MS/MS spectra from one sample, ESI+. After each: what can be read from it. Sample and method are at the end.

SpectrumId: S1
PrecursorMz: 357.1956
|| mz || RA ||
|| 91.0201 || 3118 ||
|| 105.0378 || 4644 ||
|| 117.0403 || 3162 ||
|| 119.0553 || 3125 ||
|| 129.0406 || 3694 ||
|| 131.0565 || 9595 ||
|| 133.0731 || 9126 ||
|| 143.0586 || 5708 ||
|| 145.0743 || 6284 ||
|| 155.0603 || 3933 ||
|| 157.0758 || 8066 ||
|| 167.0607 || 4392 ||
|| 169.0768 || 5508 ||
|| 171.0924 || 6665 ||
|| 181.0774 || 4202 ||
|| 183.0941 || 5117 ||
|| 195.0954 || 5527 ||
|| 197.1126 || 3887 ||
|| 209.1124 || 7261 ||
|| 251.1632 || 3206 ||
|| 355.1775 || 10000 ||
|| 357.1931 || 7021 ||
Small ions: 167.0607 C11H7N2+, 157.0758 C10H9N2+. Eluted at 276 s.

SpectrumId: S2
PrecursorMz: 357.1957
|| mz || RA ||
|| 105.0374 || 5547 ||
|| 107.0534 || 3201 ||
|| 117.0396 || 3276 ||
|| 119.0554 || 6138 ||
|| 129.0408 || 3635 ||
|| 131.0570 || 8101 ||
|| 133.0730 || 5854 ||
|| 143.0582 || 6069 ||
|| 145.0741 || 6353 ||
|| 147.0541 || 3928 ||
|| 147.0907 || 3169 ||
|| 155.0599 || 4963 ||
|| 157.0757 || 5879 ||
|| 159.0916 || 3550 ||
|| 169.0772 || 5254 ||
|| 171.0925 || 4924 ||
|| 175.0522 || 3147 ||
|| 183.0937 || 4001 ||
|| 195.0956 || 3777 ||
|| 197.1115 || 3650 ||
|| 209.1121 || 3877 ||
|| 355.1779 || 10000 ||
Small ions: 157.0757 C10H9N2+. Eluted at 277 s.

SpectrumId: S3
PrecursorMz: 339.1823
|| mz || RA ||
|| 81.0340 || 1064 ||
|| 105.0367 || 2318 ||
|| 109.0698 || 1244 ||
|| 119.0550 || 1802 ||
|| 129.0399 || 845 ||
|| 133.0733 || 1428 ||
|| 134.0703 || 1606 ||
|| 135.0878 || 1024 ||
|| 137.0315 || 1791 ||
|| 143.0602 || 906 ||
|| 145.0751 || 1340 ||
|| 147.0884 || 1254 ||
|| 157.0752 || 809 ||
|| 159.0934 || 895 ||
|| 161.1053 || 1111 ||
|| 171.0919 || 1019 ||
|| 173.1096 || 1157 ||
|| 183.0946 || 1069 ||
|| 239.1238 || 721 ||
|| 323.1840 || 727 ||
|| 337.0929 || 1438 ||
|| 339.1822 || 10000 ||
Tentative composition C18H27O6+. May be an in-source fragment. Eluted at 278 s.

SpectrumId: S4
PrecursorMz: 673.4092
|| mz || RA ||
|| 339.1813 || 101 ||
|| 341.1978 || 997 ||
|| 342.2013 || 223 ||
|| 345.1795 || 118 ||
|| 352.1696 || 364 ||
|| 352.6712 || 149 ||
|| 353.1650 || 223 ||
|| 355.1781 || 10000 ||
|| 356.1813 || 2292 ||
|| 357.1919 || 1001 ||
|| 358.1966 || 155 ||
Tentative composition C40H58NaO7+. Another ion of the same compound would help confirm this. Eluted at 286 s.

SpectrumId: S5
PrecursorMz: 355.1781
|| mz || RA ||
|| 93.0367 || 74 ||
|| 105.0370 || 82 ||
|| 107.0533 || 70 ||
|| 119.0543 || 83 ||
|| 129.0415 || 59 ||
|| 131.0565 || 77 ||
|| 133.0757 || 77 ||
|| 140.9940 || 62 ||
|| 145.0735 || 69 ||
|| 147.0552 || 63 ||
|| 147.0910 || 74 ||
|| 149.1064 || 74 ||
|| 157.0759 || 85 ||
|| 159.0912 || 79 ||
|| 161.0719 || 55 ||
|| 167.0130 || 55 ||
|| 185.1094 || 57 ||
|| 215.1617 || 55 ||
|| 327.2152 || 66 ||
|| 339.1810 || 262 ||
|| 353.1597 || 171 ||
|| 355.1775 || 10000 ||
Small ions: 157.0759 C10H9N2+. Eluted at 287 s.

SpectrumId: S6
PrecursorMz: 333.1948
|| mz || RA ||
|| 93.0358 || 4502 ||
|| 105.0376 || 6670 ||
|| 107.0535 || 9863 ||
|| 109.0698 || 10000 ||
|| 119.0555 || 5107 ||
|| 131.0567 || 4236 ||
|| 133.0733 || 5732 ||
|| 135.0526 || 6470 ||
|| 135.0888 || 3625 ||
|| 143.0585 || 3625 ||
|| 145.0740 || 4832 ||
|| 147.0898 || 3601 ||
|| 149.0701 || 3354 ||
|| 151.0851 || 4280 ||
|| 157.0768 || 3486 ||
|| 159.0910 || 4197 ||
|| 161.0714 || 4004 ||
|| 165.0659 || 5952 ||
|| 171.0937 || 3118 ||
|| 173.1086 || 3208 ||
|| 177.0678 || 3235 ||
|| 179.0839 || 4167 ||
No annotation. Eluted at 289 s.

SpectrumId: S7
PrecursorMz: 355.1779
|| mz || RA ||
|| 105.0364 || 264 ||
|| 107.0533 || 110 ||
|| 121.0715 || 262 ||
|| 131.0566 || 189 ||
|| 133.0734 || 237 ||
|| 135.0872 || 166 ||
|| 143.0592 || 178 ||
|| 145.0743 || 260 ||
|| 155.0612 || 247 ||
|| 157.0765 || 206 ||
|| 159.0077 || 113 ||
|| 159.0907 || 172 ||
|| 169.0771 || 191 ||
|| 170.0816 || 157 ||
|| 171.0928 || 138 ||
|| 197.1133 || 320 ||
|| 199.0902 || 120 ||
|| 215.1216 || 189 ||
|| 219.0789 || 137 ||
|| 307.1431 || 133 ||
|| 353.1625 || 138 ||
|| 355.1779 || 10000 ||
Small ions: 170.0816 C8H12NO3+, 157.0765 C10H9N2+. Eluted at 289 s.

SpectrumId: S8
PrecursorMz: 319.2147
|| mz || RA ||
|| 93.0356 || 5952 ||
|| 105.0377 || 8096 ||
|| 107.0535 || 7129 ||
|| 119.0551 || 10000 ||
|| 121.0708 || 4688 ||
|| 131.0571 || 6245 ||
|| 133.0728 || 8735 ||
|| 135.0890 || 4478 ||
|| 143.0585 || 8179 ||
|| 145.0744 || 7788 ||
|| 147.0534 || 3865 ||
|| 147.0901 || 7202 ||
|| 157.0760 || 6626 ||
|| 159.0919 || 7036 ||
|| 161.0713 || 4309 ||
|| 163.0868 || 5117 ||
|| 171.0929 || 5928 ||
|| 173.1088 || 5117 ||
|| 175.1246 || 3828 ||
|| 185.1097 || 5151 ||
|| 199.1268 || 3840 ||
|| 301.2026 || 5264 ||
Precursor loses H2O to 301.2026. Small ions: 157.0760 C10H9N2+. Eluted at 291 s.

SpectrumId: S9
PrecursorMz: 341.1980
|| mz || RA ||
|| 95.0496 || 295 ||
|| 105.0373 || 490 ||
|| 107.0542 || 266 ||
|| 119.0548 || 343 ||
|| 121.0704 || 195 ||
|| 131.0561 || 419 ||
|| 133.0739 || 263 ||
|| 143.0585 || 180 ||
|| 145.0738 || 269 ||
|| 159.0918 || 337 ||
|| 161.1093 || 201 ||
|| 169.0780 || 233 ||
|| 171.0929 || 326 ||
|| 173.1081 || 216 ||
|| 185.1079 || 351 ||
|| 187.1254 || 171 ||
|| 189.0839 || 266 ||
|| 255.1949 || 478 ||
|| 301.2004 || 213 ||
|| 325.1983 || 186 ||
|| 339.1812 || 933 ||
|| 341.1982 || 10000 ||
Small ions: 95.0496 C6H7O+. Eluted at 293 s.

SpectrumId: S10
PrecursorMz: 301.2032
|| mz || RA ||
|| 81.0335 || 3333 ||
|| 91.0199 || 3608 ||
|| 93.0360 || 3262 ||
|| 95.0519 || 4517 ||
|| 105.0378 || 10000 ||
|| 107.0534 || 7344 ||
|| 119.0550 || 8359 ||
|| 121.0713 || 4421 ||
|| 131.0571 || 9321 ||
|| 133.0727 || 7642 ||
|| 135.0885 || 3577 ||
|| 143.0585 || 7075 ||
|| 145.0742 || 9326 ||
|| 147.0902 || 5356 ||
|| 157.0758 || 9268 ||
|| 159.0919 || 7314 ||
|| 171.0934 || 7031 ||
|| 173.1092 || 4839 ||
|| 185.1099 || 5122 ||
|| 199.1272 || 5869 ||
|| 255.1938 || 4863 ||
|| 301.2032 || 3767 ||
Small ions: 157.0758 C10H9N2+, 81.0335 C5H5O+. Eluted at 294 s.

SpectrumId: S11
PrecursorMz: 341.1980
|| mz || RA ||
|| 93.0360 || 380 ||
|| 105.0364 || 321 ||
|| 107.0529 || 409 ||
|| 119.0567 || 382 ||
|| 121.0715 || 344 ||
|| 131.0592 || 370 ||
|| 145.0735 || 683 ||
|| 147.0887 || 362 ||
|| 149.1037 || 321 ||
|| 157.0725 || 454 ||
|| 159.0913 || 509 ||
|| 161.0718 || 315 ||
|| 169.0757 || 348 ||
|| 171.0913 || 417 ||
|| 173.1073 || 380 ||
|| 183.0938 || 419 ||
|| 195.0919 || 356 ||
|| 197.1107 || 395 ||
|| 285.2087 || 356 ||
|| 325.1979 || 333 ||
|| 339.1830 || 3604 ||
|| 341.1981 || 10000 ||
Small ions: 173.1073 C11H13N2+, 171.0913 C11H11N2+. Eluted at 295 s.

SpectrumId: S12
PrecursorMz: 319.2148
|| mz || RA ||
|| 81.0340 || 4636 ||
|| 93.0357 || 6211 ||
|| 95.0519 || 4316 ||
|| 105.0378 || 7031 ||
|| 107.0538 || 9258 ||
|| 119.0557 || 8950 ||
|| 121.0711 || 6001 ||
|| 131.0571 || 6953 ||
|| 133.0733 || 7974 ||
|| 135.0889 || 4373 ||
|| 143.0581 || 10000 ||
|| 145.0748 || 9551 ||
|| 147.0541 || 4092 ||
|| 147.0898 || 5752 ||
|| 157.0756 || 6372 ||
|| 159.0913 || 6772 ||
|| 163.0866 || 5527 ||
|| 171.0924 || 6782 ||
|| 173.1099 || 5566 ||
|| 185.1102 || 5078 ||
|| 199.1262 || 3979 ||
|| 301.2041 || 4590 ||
Precursor loses H2O to 301.2041. Small ions: 157.0756 C10H9N2+, 81.0340 C5H5O+. Eluted at 296 s.

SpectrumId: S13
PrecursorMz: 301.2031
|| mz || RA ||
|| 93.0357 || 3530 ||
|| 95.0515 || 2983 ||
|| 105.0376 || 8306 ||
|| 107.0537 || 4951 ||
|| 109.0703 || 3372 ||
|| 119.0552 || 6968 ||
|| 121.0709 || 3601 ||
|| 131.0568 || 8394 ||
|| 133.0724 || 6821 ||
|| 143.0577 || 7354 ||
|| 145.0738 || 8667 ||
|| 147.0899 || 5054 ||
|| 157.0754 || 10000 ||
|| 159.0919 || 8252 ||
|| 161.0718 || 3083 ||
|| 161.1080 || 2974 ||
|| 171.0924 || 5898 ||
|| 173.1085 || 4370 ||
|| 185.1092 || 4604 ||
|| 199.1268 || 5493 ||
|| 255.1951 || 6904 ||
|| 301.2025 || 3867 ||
Unassigned. Eluted at 296 s.

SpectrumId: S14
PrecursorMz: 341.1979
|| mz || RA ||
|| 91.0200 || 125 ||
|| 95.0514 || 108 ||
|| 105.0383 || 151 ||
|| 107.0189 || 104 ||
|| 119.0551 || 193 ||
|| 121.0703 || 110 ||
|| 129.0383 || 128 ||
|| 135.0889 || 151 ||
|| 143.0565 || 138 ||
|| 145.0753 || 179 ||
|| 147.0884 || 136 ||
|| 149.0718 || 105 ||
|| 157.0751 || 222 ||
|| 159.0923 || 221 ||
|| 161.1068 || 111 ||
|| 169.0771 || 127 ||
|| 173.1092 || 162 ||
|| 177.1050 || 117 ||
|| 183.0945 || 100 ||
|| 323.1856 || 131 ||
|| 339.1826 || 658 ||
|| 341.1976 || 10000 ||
Precursor loses H2O to 323.1856. Small ions: 161.1068 C10H13N2+. Eluted at 296 s.

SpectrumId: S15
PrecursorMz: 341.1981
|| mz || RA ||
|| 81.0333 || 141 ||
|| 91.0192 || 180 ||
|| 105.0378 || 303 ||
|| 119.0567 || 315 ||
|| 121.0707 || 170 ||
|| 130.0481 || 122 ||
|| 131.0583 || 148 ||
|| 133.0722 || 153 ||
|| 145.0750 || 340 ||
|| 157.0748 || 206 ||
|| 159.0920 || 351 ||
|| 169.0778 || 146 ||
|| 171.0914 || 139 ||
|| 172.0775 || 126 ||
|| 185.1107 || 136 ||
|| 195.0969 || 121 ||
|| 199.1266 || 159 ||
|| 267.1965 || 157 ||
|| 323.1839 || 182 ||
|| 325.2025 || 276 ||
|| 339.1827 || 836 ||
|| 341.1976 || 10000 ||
Tentative composition C18H29O6+. May be an in-source fragment. Eluted at 299 s.

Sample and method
Organism or sample type: Sarcophyton glaucum
MS platform: maXis
Latitude and longitude as deposited: 7.18 N, 134.36 E
Material: soft coral crude extract
Method: C18 reverse phase, ESI positive, maXis
Setting: Wonder Channel
Strain: S. glaucum clade F
Extract: dichloromethane-methanol (1:1)
Dataset: Sarcophyton coral samples from Palau
